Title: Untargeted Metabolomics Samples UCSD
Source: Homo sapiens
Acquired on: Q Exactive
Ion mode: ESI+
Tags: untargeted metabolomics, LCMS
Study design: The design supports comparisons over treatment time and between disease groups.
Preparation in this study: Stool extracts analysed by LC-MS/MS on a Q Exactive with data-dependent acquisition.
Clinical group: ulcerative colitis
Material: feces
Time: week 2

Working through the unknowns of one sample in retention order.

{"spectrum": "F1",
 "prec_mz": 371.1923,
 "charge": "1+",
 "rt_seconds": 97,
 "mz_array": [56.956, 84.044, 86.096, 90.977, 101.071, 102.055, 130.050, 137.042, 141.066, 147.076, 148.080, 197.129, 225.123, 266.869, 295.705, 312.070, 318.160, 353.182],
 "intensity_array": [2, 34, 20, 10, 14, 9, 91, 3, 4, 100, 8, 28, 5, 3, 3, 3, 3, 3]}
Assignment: Likely formula C16H26N4O6 ([M+H]+, ion C16H27N4O6+). Class: Carboxylic acids and derivatives. Estimated probability 0.79.
Annotated peaks: 84.044 C4H6NO+ | 86.096 C5H12N+ | 101.071 C4H9N2O+ | 102.055 C4H8NO2+ | 130.050 C5H8NO3+ | 141.066 C6H9N2O2+ | 147.076 C5H11N2O3+ | 197.129 C10H17N2O2+ | 225.123 C11H17N2O3+
Ranked candidates for C16H26N4O6 [M+H]+: CC(C)CC(NC(=O)C1CCC(=O)N1)C(=O)NC(CCC(N)=O)C(=O)O (in silico) (0.07) | CCC(C)C(NC(=O)C1CCC(=O)N1)C(=O)NC(CCC(N)=O)C(=O)O (in silico) (0.05) | something else (0.88)

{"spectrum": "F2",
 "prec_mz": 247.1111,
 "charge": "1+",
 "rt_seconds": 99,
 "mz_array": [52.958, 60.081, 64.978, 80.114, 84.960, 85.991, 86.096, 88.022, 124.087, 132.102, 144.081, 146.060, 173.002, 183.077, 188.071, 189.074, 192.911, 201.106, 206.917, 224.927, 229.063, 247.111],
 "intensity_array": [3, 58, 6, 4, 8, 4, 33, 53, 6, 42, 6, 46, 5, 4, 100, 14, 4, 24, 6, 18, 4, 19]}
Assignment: Likely formula C10H18N2O3S ([M+H]+, ion C10H19N2O3S+). Class: Carboxylic acids and derivatives. A better scan would help confirm this. Estimated probability 0.92.
Annotated peaks: 60.081 C3H10N+ | 86.096 C5H12N+ | 88.022 C3H6NS+ | 132.102 C6H14NO2+ | 144.081 C10H10N+ | 146.060 C9H8NO+ | 201.106 C9H17N2OS+ | 247.111 C10H19N2O3S+ (precursor)

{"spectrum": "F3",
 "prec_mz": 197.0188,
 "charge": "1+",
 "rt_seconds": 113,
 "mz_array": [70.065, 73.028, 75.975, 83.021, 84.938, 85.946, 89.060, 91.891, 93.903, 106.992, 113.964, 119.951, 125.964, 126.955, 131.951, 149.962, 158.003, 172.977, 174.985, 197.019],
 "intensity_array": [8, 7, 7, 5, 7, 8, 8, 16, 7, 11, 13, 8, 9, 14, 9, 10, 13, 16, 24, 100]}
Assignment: Reads as inorganic or metal-containing ion. Estimated probability 0.65.

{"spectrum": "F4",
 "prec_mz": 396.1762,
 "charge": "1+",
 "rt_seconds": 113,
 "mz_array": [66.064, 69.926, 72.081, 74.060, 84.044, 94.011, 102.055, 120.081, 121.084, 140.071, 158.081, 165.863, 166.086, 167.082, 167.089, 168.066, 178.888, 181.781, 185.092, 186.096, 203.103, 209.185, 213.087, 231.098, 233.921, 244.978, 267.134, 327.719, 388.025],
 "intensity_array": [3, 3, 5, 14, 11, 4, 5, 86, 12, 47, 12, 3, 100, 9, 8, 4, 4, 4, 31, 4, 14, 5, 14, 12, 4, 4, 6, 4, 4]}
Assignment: [M+H]+ of C18H25N3O7; probably Glu-Thr-Phe, CC(O)C(NC(=O)C(N)CCC(=O)O)C(=O)NC(Cc1ccccc1)C(=O)O or a near isomer. Class: Polypeptides. Estimated probability 0.74.
Annotated peaks: 72.081 C4H10N+ | 74.060 C3H8NO+ | 84.044 C4H6NO+ | 102.055 C4H8NO2+ | 120.081 C8H10N+ | 140.071 C7H10NO2+ | 158.081 C7H12NO3+ | 166.086 C9H12NO2+ | 167.082 C8H11N2O2+ | 185.092 C8H13N2O3+ | 203.103 C8H15N2O4+ | 213.087 C9H13N2O4+ | 231.098 C9H15N2O5+ | 267.134 C13H19N2O4+
Ranked candidates for C18H25N3O7 [M+H]+: Glu-Thr-Phe, CC(O)C(NC(=O)C(N)CCC(=O)O)C(=O)NC(Cc1ccccc1)C(=O)O (0.74) | something else (0.26)

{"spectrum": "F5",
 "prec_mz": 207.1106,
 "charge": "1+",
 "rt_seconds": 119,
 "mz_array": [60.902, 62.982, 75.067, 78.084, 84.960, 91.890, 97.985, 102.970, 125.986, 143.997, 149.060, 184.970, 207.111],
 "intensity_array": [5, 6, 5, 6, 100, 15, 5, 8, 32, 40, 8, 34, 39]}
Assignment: Best ion formula, uncertain: C9H16N2NaO2+. This ion alone may not settle the call. Much of the strong signal is not assigned to this ion.

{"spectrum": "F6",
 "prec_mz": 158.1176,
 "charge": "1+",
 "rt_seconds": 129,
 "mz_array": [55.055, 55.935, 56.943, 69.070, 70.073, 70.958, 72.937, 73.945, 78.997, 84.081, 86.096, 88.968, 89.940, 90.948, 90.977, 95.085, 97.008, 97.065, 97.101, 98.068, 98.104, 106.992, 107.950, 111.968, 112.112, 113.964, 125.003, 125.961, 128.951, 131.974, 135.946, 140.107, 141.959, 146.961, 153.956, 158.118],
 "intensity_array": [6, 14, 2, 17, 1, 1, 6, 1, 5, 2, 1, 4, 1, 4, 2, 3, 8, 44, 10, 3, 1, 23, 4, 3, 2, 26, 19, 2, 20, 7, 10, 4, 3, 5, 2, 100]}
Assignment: Composition C8H16NO2+; not identified further.

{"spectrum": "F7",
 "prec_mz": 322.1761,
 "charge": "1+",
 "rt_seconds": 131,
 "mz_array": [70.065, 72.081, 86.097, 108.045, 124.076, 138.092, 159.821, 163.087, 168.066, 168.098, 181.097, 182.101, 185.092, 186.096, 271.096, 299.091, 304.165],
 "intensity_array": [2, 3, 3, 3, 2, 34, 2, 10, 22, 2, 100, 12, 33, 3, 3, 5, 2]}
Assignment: Best ion formula, uncertain: C16H24N3O4+. A better scan would help confirm this. Estimated probability 0.78.
Annotated peaks: 138.092 C8H12NO+ | 163.087 C9H11N2O+ | 168.066 C8H10NO3+ | 181.097 C9H13N2O2+ | 185.092 C8H13N2O3+

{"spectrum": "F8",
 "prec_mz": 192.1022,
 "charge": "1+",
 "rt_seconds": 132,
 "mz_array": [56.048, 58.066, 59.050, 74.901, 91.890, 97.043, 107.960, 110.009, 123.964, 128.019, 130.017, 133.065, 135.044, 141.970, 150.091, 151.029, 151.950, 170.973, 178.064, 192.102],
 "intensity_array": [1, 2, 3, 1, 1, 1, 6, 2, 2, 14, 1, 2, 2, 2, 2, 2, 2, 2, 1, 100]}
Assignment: Best ion formula, uncertain: C11H14NO2+. The call may need more than this one scan.

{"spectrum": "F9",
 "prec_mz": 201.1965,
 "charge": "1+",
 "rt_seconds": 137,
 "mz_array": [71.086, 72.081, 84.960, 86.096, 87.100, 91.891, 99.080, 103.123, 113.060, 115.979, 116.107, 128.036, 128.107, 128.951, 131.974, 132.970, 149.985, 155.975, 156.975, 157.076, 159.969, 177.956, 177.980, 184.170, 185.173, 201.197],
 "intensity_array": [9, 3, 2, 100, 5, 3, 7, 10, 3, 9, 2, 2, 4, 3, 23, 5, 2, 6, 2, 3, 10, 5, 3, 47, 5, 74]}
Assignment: Likely formula C11H24N2O ([M+H]+, ion C11H25N2O+). A better scan would help confirm this. Estimated probability 0.80.
Annotated peaks: 71.086 C5H11+ | 86.096 C5H12N+ | 99.080 C6H11O+ | 103.123 C5H15N2+ | 128.107 C7H14NO+ | 184.170 C11H22NO+ | 201.197 C11H25N2O+ (precursor)
Ranked candidates for C11H24N2O [M+H]+: N-(5-aminopentyl)-4-methylpentanamide, CC(C)CCC(=O)NCCCCCN (in silico) (0.09) | N-(5-aminopentyl)hexanamide, CCCCCC(=O)NCCCCCN (in silico) (0.03) | something else (0.88)

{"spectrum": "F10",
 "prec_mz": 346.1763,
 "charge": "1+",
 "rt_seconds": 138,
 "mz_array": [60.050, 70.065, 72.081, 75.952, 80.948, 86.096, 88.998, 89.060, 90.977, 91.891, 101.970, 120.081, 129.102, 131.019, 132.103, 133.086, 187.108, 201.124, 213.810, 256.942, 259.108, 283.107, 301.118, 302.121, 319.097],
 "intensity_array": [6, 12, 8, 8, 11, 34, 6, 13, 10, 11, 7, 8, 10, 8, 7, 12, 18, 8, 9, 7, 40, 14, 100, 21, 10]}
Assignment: Best ion formula, uncertain: C18H24N3O4+. A better scan would help confirm this. Estimated probability 0.78.
Annotated peaks: 70.065 C4H8N+ | 72.081 C4H10N+ | 86.096 C5H12N+ | 120.081 C8H10N+ | 129.102 C6H13N2O+ | 132.103 C6H14NO2+ | 187.108 C8H15N2O3+ | 201.124 C9H17N2O3+ | 259.108 C14H15N2O3+ | 283.107 C16H15N2O3+ | 301.118 C16H17N2O4+

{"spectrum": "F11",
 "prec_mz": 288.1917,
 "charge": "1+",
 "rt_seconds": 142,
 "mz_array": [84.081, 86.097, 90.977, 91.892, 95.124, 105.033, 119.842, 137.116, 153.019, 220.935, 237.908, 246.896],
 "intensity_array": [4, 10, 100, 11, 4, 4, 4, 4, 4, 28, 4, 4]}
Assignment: Composition C13H26N3O4+; not identified further. A better scan would help confirm this. Much of the strong signal is not assigned to this ion.

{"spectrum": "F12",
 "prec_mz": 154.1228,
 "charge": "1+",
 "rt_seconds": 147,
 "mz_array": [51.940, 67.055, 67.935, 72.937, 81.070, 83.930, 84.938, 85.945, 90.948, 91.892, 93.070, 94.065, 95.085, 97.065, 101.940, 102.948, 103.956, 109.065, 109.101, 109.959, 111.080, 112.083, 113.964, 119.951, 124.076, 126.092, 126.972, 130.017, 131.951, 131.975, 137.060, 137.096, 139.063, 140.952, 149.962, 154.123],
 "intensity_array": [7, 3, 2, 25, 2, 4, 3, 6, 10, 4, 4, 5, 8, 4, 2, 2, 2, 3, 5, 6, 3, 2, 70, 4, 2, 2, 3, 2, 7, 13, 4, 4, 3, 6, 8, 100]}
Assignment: Best ion formula, uncertain: C9H16NO+. A better scan would help confirm this. Much of the strong signal is not assigned to this ion.

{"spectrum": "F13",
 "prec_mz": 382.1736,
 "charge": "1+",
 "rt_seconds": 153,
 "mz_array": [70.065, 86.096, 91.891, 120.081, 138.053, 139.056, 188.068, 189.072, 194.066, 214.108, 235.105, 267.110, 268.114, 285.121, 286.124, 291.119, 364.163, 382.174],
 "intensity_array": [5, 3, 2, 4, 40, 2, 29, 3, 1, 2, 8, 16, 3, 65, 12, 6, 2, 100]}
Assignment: [M+Na]+ of C19H25N3O4; probably Phe-Pro-Pro, NC(Cc1ccccc1)C(=O)N1CCCC1C(=O)N1CCCC1C(=O)O or a near isomer. Estimated probability 0.73.
Annotated peaks: 70.065 C4H8N+ | 86.096 C5H12N+ | 120.081 C8H10N+ | 138.053 C5H9NNaO2+ | 188.068 C9H11NNaO2+ | 235.105 C10H16N2NaO3+ | 267.110 C14H16N2NaO2+ | 285.121 C14H18N2NaO3+ | 382.174 C19H25N3NaO4+ (precursor)
Ranked candidates for C19H25N3O4 [M+Na]+: Phe-Pro-Pro, NC(Cc1ccccc1)C(=O)N1CCCC1C(=O)N1CCCC1C(=O)O (0.73) | something else (0.27)

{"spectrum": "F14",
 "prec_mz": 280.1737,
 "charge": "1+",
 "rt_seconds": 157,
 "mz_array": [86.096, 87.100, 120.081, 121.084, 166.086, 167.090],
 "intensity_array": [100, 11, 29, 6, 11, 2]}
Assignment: Likely formula C15H22N2O3 ([M+H]+, ion C15H23N2O3+). The selected precursor is its M+1 isotope peak. Estimated probability 0.78.

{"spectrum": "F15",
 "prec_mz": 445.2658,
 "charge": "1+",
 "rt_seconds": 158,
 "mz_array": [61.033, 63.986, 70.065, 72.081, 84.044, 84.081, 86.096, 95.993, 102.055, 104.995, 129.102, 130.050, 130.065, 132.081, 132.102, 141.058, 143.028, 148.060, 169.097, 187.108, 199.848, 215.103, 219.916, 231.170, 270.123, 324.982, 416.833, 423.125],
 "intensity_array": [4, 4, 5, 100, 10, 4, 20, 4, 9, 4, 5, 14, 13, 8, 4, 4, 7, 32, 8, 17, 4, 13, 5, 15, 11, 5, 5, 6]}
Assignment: Likely formula C20H36N4O7 ([M+H]+, ion C20H37N4O7+). Class: Polypeptides. A better scan would help confirm this. Estimated probability 0.90.
Annotated peaks: 70.065 C4H8N+ | 72.081 C4H10N+ | 84.044 C4H6NO+ | 84.081 C5H10N+ | 86.096 C5H12N+ | 102.055 C4H8NO2+ | 129.102 C6H13N2O+ | 130.050 C5H8NO3+ | 130.065 C9H8N+ | 132.081 C9H10N+ | 132.102 C6H14NO2+ | 148.060 C5H10NO4+ | 169.097 C8H13N2O2+ | 187.108 C8H15N2O3+ | 215.103 C9H15N2O4+ | 231.170 C11H23N2O3+
